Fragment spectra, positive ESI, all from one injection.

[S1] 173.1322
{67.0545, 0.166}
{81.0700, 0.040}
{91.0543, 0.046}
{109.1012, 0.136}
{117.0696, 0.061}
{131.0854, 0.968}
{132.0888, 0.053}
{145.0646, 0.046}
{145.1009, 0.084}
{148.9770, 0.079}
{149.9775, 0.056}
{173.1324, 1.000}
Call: Composition C13H17+; not identified further. This scan alone may not settle the call. Confidence 0.93. Observed at 6.1 min.
Annotated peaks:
  67.0545: C5H7+
  81.0700: C6H9+ (C7H8 lost)
  91.0543: C7H7+ (C6H10 lost)
  109.1012: C8H13+ (C5H4 lost)
  117.0696: C9H9+ (C4H8 lost)
  131.0854: C10H11+ (C3H6 lost)
  145.1009: C11H13+ (C2H4 lost)
  173.1324: C13H17+ (precursor)

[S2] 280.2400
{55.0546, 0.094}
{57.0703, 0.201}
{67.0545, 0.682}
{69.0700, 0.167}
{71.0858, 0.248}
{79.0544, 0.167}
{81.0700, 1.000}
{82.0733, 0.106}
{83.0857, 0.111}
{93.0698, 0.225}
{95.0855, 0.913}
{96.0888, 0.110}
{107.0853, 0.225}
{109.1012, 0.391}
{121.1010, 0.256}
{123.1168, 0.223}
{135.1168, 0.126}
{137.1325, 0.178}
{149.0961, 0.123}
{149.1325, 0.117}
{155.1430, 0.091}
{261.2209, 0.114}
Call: Fragments with one fitting formula: 155.1430 C10H19O+, 149.1325 C11H17+, 149.0961 C10H13O+, 137.1325 C10H17+, 135.1168 C10H15+, 123.1168 C9H15+, 121.1010 C9H13+, 109.1012 C8H13+, 107.0853 C8H11+, 95.0855 C7H11+, 93.0698 C7H9+, 83.0857 C6H11+, 81.0700 C6H9+, 79.0544 C6H7+, 71.0858 C5H11+, 69.0700 C5H9+, 67.0545 C5H7+, 57.0703 C4H9+, 55.0546 C4H7+. Observed at 6.1 min.

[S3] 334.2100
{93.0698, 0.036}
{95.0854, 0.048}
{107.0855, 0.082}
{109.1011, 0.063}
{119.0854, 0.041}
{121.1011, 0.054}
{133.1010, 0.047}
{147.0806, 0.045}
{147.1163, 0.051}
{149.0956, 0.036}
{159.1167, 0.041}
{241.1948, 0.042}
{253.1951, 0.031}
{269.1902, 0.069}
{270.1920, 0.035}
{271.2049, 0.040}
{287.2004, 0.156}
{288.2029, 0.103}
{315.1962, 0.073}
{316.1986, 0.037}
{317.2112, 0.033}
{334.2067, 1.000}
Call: Fragments with one fitting formula: 149.0956 C10H13O+, 147.1163 C11H15+, 133.1010 C10H13+, 121.1011 C9H13+, 119.0854 C9H11+, 109.1011 C8H13+, 107.0855 C8H11+, 95.0854 C7H11+, 93.0698 C7H9+. Observed at 6.2 min.

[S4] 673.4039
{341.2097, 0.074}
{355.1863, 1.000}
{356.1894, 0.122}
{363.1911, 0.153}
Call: Candidate ion formulas, none certain: C37H57N2O9+ (score 0.26, explains 79%). Observed at 6.2 min.

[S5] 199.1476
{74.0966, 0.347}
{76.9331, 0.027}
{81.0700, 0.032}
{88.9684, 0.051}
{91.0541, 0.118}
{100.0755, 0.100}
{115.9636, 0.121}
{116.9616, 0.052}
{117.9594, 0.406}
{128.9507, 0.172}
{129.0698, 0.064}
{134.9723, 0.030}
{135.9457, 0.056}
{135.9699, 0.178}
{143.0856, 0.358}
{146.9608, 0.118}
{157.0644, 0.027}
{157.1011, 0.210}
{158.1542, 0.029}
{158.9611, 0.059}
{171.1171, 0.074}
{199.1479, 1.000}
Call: Tentative composition C15H19+. Observed at 6.2 min.

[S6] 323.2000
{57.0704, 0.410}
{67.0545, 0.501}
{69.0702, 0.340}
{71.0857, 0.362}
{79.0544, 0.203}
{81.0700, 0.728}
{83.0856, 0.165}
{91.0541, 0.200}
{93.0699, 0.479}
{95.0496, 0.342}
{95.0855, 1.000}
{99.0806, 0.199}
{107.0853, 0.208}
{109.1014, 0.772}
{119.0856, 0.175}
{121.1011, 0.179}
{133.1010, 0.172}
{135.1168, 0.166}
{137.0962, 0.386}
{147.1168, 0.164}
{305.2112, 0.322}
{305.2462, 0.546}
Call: Tentative composition C22H27O2+. Confidence 0.86. Observed at 6.2 min.
Annotated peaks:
  57.0704: C4H9+
  67.0545: C5H7+
  69.0702: C5H9+
  71.0857: C5H11+
  79.0544: C6H7+
  81.0700: C6H9+
  83.0856: C6H11+
  91.0541: C7H7+
  93.0699: C7H9+
  95.0496: C6H7O+
  95.0855: C7H11+
  99.0806: C6H11O+
  107.0853: C8H11+
  109.1014: C8H13+
  119.0856: C9H11+
  121.1011: C9H13+
  133.1010: C10H13+
  135.1168: C10H15+
  137.0962: C9H13O+
  147.1168: C11H15+

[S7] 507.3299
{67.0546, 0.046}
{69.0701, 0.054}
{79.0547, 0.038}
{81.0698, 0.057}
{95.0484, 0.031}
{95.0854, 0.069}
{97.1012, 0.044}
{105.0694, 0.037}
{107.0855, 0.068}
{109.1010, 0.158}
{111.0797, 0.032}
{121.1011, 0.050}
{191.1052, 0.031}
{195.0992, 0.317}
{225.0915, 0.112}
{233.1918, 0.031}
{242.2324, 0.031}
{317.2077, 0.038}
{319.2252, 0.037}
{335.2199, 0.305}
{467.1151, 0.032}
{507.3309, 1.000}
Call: Fragments with one fitting formula: 121.1011 C9H13+, 109.1010 C8H13+, 107.0855 C8H11+, 105.0694 C8H9+, 97.1012 C7H13+, 95.0854 C7H11+, 81.0698 C6H9+, 79.0547 C6H7+, 69.0701 C5H9+, 67.0546 C5H7+. Observed at 6.2 min.

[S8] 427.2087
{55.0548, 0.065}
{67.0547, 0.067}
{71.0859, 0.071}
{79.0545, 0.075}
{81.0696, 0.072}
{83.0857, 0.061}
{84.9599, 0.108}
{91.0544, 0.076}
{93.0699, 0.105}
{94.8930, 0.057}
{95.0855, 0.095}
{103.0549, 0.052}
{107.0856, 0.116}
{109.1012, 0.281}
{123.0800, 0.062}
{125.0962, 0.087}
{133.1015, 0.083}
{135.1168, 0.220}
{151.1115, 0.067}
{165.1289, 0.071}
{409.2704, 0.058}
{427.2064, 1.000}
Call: Candidate ion formulas, none certain: C18H36O9P+ (score 0.46, explains 78%). Fragments with one fitting formula: 151.1115 C10H15O+, 135.1168 C10H15+, 133.1015 C10H13+, 125.0962 C8H13O+, 123.0800 C8H11O+, 109.1012 C8H13+, 107.0856 C8H11+, 95.0855 C7H11+, 93.0699 C7H9+, 91.0544 C7H7+, 83.0857 C6H11+, 81.0696 C6H9+, 79.0545 C6H7+, 71.0859 C5H11+, 67.0547 C5H7+. Observed at 6.2 min.

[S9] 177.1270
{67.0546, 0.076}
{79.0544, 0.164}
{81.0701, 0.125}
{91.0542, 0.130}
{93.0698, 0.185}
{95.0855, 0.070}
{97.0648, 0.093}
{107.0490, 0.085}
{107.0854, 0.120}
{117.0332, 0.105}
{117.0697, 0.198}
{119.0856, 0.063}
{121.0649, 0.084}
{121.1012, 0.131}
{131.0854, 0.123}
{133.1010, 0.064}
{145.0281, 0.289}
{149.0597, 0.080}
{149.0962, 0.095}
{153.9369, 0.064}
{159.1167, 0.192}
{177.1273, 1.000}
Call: Composition C12H17O+; not identified further. Confidence 1.00. Observed at 6.2 min.
Annotated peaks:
  67.0546: C5H7+
  79.0544: C6H7+ (C6H10O lost)
  81.0701: C6H9+ (C6H8O lost)
  91.0542: C7H7+ (C5H10O lost)
  93.0698: C7H9+ (C5H8O lost)
  95.0855: C7H11+ (C5H6O lost)
  97.0648: C6H9O+ (C6H8 lost)
  107.0490: C7H7O+ (C5H10 lost)
  107.0854: C8H11+ (C4H6O lost)
  117.0697: C9H9+ (C3H8O lost)
  119.0856: C9H11+ (C3H6O lost)
  121.0649: C8H9O+ (C4H8 lost)
  121.1012: C9H13+ (C3H4O lost)
  131.0854: C10H11+ (C2H6O lost)
  133.1010: C10H13+ (C2H4O lost)
  149.0962: C10H13O+ (C2H4 lost)
  159.1167: C12H15+ (H2O lost)
  177.1273: C12H17O+ (precursor)

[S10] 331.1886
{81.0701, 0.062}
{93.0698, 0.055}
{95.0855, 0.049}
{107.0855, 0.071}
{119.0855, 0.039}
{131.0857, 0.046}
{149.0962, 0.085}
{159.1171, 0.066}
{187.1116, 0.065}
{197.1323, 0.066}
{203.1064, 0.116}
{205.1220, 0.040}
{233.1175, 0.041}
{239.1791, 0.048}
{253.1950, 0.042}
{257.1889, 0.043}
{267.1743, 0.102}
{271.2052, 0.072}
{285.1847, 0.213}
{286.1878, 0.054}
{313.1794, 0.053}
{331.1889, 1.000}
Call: Tentative composition C20H27O4+. This scan alone may not settle the call. Confidence 0.87. Observed at 6.2 min.
Annotated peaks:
  81.0701: C6H9+
  93.0698: C7H9+
  95.0855: C7H11+
  107.0855: C8H11+
  119.0855: C9H11+
  131.0857: C10H11+
  149.0962: C10H13O+
  159.1171: C12H15+
  187.1116: C13H15O+
  197.1323: C15H17+
  203.1064: C13H15O2+
  205.1220: C13H17O2+
  233.1175: C14H17O3+ (C6H10O lost)
  239.1791: C18H23+ (C2H4O4 lost)
  253.1950: C19H25+ (CH2O4 lost)
  257.1889: C18H25O+ (C2H2O3 lost)
  267.1743: C19H23O+ (CH2O2 + H2O lost)
  285.1847: C19H25O2+ (CH2O2 lost)
  313.1794: C20H25O3+ (H2O lost)
  331.1889: C20H27O4+ (precursor)

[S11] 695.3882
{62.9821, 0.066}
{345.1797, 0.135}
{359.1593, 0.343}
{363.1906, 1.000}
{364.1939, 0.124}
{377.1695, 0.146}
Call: Candidate ion formulas, none certain: C39H55N2O9+ (score 0.19, explains 89%). Observed at 6.3 min.

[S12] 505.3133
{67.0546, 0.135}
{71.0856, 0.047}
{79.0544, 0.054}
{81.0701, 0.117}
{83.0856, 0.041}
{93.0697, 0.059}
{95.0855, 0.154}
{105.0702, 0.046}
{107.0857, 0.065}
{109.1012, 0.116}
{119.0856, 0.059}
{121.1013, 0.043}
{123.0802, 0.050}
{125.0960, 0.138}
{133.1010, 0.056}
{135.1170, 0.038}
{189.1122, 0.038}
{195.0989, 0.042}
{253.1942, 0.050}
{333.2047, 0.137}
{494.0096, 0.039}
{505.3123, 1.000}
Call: Tentative composition C24H50KO8+. Another ion of the same compound would help confirm this. Confidence 0.63. Observed at 6.3 min.
Annotated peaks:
  67.0546: C5H7+
  71.0856: C5H11+
  79.0544: C6H7+
  81.0701: C6H9+
  83.0856: C6H11+
  93.0697: C7H9+
  95.0855: C7H11+
  105.0702: C8H9+
  107.0857: C8H11+
  109.1012: C8H13+
  119.0856: C9H11+
  121.1013: C9H13+
  123.0802: C8H11O+
  125.0960: C8H13O+
  133.1010: C10H13+
  135.1170: C10H15+
  189.1122: C9H17O4+
  253.1942: C19H25+
  505.3123: C24H50KO8+ (precursor)

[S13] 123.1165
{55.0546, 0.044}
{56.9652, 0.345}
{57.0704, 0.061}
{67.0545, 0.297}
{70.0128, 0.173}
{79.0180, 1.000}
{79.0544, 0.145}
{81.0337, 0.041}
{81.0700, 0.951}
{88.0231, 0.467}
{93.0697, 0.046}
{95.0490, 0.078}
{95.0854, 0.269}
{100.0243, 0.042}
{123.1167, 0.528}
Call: Tentative composition C9H15+. Observed at 6.3 min.

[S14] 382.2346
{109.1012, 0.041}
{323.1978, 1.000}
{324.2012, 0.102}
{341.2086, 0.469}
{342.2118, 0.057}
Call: Candidate ion formulas, none certain: C17H37NO6P+ (score 0.31, explains 82%). Observed at 6.3 min.

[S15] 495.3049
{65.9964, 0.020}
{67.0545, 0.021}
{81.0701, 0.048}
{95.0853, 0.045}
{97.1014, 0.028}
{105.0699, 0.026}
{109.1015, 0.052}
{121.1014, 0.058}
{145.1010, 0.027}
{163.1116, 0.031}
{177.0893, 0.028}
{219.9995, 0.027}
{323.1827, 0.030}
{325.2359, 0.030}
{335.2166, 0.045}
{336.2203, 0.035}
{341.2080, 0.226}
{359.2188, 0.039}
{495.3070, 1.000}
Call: Fragments with one fitting formula: 163.1116 C11H15O+, 145.1010 C11H13+, 121.1014 C9H13+, 109.1015 C8H13+, 105.0699 C8H9+, 97.1014 C7H13+, 95.0853 C7H11+, 81.0701 C6H9+, 67.0545 C5H7+. Observed at 6.3 min.

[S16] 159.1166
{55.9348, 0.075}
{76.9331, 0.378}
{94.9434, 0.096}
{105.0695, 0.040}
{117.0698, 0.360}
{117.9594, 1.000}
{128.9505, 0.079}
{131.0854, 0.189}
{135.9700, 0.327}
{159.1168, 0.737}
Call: Composition C12H15+; not identified further. Another ion of the same compound would help confirm this. Some main peaks are unassigned, so the spectrum may be mixed. Observed at 6.3 min.

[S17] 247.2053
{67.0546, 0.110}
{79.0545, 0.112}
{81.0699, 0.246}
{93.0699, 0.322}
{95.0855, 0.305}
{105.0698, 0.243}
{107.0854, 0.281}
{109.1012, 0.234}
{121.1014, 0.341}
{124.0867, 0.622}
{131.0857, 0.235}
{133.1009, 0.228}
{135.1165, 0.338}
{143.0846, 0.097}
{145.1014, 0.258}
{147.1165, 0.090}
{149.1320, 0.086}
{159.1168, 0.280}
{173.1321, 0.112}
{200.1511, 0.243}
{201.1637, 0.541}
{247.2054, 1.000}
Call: Composition C17H27O+; not identified further. Confidence 1.00. Observed at 6.3 min.
Annotated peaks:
  67.0546: C5H7+
  79.0545: C6H7+
  81.0699: C6H9+
  93.0699: C7H9+
  95.0855: C7H11+
  105.0698: C8H9+
  107.0854: C8H11+
  109.1012: C8H13+
  121.1014: C9H13+
  131.0857: C10H11+
  133.1009: C10H13+
  135.1165: C10H15+
  145.1014: C11H13+
  147.1165: C11H15+
  149.1320: C11H17+ (C6H10O lost)
  159.1168: C12H15+ (C5H12O lost)
  173.1321: C13H17+ (C4H10O lost)
  201.1637: C15H21+ (C2H6O lost)
  247.2054: C17H27O+ (precursor)

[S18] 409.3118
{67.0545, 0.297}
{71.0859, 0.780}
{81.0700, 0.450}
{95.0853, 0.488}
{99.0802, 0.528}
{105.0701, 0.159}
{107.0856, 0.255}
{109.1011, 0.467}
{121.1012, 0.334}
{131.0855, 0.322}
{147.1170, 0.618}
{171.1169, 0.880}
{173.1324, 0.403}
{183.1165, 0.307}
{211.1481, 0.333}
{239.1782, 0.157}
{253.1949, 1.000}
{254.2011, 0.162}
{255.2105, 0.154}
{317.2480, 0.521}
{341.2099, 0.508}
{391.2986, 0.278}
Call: Fragments with one fitting formula: 173.1324 C13H17+, 171.1169 C13H15+, 147.1170 C11H15+, 131.0855 C10H11+, 121.1012 C9H13+, 109.1011 C8H13+, 107.0856 C8H11+, 105.0701 C8H9+, 99.0802 C6H11O+, 95.0853 C7H11+, 81.0700 C6H9+, 71.0859 C5H11+, 67.0545 C5H7+. Observed at 6.3 min.

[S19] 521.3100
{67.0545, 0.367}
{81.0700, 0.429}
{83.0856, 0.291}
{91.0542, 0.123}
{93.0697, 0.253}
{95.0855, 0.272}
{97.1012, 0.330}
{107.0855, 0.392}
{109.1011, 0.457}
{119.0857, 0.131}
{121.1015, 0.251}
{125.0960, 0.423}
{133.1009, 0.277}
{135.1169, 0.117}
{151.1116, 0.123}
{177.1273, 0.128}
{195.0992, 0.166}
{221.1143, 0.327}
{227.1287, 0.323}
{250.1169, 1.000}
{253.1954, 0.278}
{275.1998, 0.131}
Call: Candidate ion formulas, none certain: C26H47N2NaO5P+ (score 0.08, explains 100%). Fragments with one fitting formula: 151.1116 C10H15O+, 135.1169 C10H15+, 133.1009 C10H13+, 125.0960 C8H13O+, 121.1015 C9H13+, 119.0857 C9H11+, 109.1011 C8H13+, 107.0855 C8H11+, 97.1012 C7H13+, 95.0855 C7H11+, 93.0697 C7H9+, 91.0542 C7H7+, 83.0856 C6H11+, 81.0700 C6H9+, 67.0545 C5H7+. Observed at 6.3 min.

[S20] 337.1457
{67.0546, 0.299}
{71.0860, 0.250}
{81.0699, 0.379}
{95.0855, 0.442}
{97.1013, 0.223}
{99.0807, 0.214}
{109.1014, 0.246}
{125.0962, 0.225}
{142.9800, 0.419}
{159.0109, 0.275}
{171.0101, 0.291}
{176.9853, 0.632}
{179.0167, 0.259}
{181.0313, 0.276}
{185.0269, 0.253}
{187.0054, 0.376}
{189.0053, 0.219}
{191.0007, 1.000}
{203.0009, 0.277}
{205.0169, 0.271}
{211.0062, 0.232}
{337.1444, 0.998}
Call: Fragments with one fitting formula: 125.0962 C8H13O+, 109.1014 C8H13+, 99.0807 C6H11O+, 97.1013 C7H13+, 95.0855 C7H11+, 81.0699 C6H9+, 71.0860 C5H11+, 67.0546 C5H7+. Observed at 6.3 min.

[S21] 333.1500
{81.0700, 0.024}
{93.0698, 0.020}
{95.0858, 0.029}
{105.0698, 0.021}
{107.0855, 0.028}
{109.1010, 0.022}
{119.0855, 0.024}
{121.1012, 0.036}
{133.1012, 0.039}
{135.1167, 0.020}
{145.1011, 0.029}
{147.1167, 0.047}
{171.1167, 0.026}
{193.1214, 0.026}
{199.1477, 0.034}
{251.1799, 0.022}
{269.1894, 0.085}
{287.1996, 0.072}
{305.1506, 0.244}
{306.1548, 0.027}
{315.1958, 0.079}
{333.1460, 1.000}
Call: Fragments with one fitting formula: 171.1167 C13H15+, 147.1167 C11H15+, 145.1011 C11H13+, 135.1167 C10H15+, 133.1012 C10H13+, 121.1012 C9H13+, 119.0855 C9H11+, 109.1010 C8H13+, 107.0855 C8H11+, 105.0698 C8H9+, 95.0858 C7H11+, 93.0698 C7H9+, 81.0700 C6H9+. Observed at 6.4 min.

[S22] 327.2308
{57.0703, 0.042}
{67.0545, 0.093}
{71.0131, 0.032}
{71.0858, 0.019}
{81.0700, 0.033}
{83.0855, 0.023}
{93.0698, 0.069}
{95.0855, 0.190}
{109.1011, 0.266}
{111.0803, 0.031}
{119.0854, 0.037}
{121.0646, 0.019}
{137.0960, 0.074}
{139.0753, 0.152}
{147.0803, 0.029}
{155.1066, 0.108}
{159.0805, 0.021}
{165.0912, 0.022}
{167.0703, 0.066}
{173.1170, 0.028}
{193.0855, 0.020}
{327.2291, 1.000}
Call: Candidate ion formulas, none certain: C22H31O2+ (score 0.77, explains 88%). If C22H31O2+: peaks explained: 165.0912 C10H13O2+, 159.0805 C11H11O+, 155.1066 C9H15O2+, 147.0803 C10H11O+, 139.0753 C8H11O2+, 137.0960 C9H13O+, 121.0646 C8H9O+, 119.0854 C9H11+, 111.0803 C7H11O+, 109.1011 C8H13+, 95.0855 C7H11+, 93.0698 C7H9+, 83.0855 C6H11+, 81.0700 C6H9+, 71.0858 C5H11+, 71.0131 C3H3O2+, 67.0545 C5H7+, 57.0703 C4H9+. Observed at 6.4 min.

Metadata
Instrument: Q Exactive
Preparation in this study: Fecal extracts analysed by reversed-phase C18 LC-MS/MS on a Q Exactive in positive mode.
Run type: medium control
Project: ONR Primary - Rat - fecal
